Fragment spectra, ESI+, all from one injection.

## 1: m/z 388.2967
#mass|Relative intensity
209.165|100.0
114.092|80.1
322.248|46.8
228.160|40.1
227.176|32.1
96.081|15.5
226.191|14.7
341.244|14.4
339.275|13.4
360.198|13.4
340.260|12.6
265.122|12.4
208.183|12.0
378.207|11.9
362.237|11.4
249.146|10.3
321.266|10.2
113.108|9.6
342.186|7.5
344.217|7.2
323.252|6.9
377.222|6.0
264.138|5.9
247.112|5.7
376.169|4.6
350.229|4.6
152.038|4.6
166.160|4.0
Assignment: Small ions: 114.092 C6H12NO+, 113.108 C6H13N2+, 96.081 C6H10N+. Formula candidates: C23H38N3O2+ (59% of fragment height). Eluted at 3.6 min.

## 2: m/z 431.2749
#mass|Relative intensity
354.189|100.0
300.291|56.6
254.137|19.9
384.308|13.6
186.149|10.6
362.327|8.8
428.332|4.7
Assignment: Formula candidates: C21H39N2O7+ (74% of fragment height). Eluted at 5.9 min.

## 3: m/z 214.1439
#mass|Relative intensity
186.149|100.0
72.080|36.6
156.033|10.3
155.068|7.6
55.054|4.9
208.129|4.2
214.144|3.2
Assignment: Ion formula C11H20NO3+; adduct and structure open. This scan alone may not settle the call. Estimated probability 0.93. Eluted at 6.6 min.
Peak assignments: 55.054 C4H7+ | 72.080 C4H10N+ | 186.149 C10H20NO2+ | 214.144 C11H20NO3+ precursor

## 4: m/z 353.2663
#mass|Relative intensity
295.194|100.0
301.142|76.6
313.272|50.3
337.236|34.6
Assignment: Best ion formula, uncertain: C19H38NaO4+. Some main peaks are unassigned, so the spectrum may be mixed. Eluted at 9.4 min.

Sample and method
Source: Bacillus
MS platform: Waters Vion IMS QTof
Preparation in this study: Broth supernatant extracted with ethyl acetate, dried, resuspended in 1:1 acetonitrile:water with 1% formic acid, diluted in methanol, filtered. UPLC BEH C18 reversed phase, low pH, Vion IMS QTof.
This injection: strain: Bacillus phylogenetic group B1; extract: ethyl acetate; material: fermentation broth supernatant; chromatography: Reversed phase; ACQUITY UPLC BEH C18 (50 x 2.1mm,1.7um)
Title: Metabolomics and Molecular Networking-Guided Screening of Bacillus-Derived Bioactive Compounds Against a Highly Lethal Vibrio Species
Repository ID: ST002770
